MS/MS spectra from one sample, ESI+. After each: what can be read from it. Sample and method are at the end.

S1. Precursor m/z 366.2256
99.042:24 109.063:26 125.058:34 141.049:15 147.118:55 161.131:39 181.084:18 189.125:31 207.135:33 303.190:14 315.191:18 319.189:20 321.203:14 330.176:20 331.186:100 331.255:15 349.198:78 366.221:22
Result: Ion formula probably C20H32NO5+. Observed at 3.6 min.
Fragment ions: 349.198 C20H29O5+ (loss of NH3) | 331.186 C20H27O4+ (loss of H2O + NH3) | 321.203 C19H29O4+ (loss of CH3NO) | 319.189 C19H27O4+ (loss of CH5NO) | 189.125 C13H17O+ | 181.084 C10H13O3+ | 147.118 C11H15+ | 125.058 C7H9O2+ | 109.063 C7H9O+

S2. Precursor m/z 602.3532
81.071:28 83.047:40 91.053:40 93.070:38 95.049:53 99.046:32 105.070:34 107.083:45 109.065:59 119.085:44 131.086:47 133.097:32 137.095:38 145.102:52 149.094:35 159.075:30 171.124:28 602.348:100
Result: Fragments with one fitting formula: 93.070 C7H9+, 81.071 C6H9+. Observed at 3.5 min.

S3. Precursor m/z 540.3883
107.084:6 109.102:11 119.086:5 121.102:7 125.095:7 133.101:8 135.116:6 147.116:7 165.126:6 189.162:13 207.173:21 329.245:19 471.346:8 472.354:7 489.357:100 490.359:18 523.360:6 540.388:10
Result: Ion C30H54NO7+, likely [M+NH4]+ of C30H50O7; structure open. Observed at 3.7 min.

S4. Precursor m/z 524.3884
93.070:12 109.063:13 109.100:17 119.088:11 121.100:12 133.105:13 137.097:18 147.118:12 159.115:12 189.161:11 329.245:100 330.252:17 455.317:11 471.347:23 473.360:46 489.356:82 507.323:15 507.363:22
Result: Ion C30H54NO6+, likely [M+NH4]+ of C30H50O6; structure open. This scan alone may not settle the call. Observed at 3.3 min.
Fragment ions: 507.363 C30H51O6+ (loss of NH3) | 489.356 C30H49O5+ (loss of H2O + NH3) | 471.347 C30H47O4+ (loss of 2 H2O + NH3) | 189.161 C14H21+ | 159.115 C12H15+ | 147.118 C11H15+ | 137.097 C9H13O+ | 109.100 C8H13+ | 109.063 C7H9O+ | 93.070 C7H9+

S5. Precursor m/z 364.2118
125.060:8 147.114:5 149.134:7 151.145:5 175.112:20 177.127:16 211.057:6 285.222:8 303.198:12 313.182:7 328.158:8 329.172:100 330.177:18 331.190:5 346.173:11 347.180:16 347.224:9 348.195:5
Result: Ion formula probably C20H30NO5+. Observed at 3.6 min.
Fragment ions: 329.172 C20H25O4+ (loss of H2O + NH3) | 303.198 C19H27O3+ (loss of CH3NO2) | 211.057 C10H11O5+ | 177.127 C12H17O+ | 175.112 C12H15O+ | 125.060 C7H9O2+

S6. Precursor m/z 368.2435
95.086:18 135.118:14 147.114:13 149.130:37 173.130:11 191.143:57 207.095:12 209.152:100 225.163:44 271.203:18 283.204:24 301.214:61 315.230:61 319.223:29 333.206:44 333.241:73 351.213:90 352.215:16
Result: Ion formula probably C20H34NO5+. Observed at 3.3 min.
Fragment ions: 351.213 C20H31O5+ (loss of NH3) | 333.206 C20H29O4+ (loss of H2O + NH3) | 271.203 C19H27O+ (loss of CH7NO4) | 225.163 C17H21+ | 209.152 C13H21O2+ | 191.143 C13H19O+ | 173.130 C13H17+ | 135.118 C10H15+ | 95.086 C7H11+

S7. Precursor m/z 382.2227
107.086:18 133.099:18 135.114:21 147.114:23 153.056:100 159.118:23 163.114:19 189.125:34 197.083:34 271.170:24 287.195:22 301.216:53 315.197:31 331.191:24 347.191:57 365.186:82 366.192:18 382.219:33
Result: Fragments with one fitting formula: 107.086 C8H11+. Observed at 3.3 min.

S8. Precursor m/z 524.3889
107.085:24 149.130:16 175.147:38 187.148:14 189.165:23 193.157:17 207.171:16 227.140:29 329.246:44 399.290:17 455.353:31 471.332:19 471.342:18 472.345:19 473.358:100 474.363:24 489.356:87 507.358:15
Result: Ion C30H54NO6+, likely [M+NH4]+ of C30H50O6; structure open. This scan alone may not settle the call. Observed at 3.5 min.
Fragment ions: 489.356 C30H49O5+ (loss of H2O + NH3) | 472.345 C29H46NO4+ (loss of CH8O2) | 471.342 C30H47O4+ (loss of 2 H2O + NH3) | 227.140 C16H19O+ | 193.157 C13H21O+ | 189.165 C14H21+ | 187.148 C14H19+ | 175.147 C13H19+ | 107.085 C8H11+

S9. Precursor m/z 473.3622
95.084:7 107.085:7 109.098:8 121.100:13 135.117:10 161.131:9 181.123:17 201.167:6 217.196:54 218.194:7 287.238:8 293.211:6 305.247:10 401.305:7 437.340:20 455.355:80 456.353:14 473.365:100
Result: Ion C30H49O4+, likely [M+H]+ of C30H48O4; structure open. Observed at 3.7 min.
Fragment ions: 473.365 C30H49O4+ (precursor) | 455.355 C30H47O3+ (loss of H2O) | 437.340 C30H45O2+ (loss of 2 H2O) | 401.305 C26H41O3+ (loss of C4H8O) | 305.247 C20H33O2+ | 293.211 C18H29O3+ | 287.238 C20H31O+ | 217.196 C16H25+ | 181.123 C11H17O2+ | 135.117 C10H15+ | 107.085 C8H11+ | 95.084 C7H11+

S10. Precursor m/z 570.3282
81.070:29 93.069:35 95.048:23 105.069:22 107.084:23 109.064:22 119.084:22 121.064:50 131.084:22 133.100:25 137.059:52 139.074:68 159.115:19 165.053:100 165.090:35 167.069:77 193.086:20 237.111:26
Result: Ion formula probably C29H48NO10+. Observed at 3.3 min.
Fragment ions: 237.111 C13H17O4+ | 193.086 C11H13O3+ | 167.069 C9H11O3+ | 165.090 C10H13O2+ | 165.053 C9H9O3+ | 159.115 C12H15+ | 139.074 C8H11O2+ | 137.059 C8H9O2+ | 131.084 C10H11+ | 121.064 C8H9O+ | 119.084 C9H11+ | 109.064 C7H9O+ | 107.084 C8H11+ | 105.069 C8H9+ | 95.048 C6H7O+ | 93.069 C7H9+ | 81.070 C6H9+

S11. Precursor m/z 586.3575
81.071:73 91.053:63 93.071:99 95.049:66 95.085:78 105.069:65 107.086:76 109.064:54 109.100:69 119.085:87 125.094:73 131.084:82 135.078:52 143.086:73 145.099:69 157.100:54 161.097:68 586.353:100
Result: Ion formula probably C30H52NO10+. Another ion of the same compound would help confirm this. Observed at 3.3 min.
Fragment ions: 586.353 C30H52NO10+ (precursor) | 161.097 C11H13O+ | 157.100 C12H13+ | 143.086 C11H11+ | 135.078 C9H11O+ | 131.084 C10H11+ | 119.085 C9H11+ | 109.100 C8H13+ | 109.064 C7H9O+ | 107.086 C8H11+ | 105.069 C8H9+ | 95.085 C7H11+ | 95.049 C6H7O+ | 93.071 C7H9+ | 91.053 C7H7+ | 81.071 C6H9+

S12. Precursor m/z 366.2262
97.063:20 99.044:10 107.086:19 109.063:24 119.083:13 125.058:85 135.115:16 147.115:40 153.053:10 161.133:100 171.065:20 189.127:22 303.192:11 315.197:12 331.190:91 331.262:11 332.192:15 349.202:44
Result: Ion formula probably C20H32NO5+. Observed at 3.5 min.
Fragment ions: 349.202 C20H29O5+ (loss of NH3) | 331.190 C20H27O4+ (loss of H2O + NH3) | 303.192 C19H27O3+ (loss of CH5NO2) | 189.127 C13H17O+ | 171.065 C8H11O4+ | 153.053 C8H9O3+ | 147.115 C11H15+ | 135.115 C10H15+ | 125.058 C7H9O2+ | 109.063 C7H9O+ | 107.086 C8H11+ | 99.044 C5H7O2+ | 97.063 C6H9O+

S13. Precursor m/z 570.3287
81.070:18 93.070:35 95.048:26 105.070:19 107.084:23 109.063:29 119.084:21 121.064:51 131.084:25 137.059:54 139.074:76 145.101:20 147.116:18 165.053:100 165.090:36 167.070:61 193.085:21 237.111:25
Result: Ion formula probably C29H48NO10+. Observed at 3.3 min.
Fragment ions: 237.111 C13H17O4+ | 193.085 C11H13O3+ | 167.070 C9H11O3+ | 165.090 C10H13O2+ | 165.053 C9H9O3+ | 147.116 C11H15+ | 145.101 C11H13+ | 139.074 C8H11O2+ | 137.059 C8H9O2+ | 131.084 C10H11+ | 121.064 C8H9O+ | 119.084 C9H11+ | 109.063 C7H9O+ | 107.084 C8H11+ | 105.070 C8H9+ | 95.048 C6H7O+ | 93.070 C7H9+ | 81.070 C6H9+

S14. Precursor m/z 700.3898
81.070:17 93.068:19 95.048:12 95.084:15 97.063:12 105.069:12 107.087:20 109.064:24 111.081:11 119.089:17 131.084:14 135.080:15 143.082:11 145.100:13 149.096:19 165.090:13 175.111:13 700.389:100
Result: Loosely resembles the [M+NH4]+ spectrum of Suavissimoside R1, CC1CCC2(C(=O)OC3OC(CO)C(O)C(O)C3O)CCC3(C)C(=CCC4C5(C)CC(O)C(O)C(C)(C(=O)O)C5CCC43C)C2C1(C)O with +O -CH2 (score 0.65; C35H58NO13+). Fragments with one fitting formula: 107.087 C8H11+. Observed at 3.4 min.

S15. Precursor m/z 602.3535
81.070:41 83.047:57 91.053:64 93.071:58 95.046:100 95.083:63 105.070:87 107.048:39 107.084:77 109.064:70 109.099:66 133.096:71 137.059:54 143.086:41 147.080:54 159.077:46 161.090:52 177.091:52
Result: Fragments with one fitting formula: 93.071 C7H9+. Observed at 3.3 min.

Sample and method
Organism: Euphorbia milii
Acquired on: Maxis II q-TOF
Study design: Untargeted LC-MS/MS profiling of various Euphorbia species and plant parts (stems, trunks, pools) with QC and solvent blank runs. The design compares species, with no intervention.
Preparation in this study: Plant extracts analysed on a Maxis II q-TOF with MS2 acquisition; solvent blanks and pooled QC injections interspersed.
Dataset: Various plant parts
Accession: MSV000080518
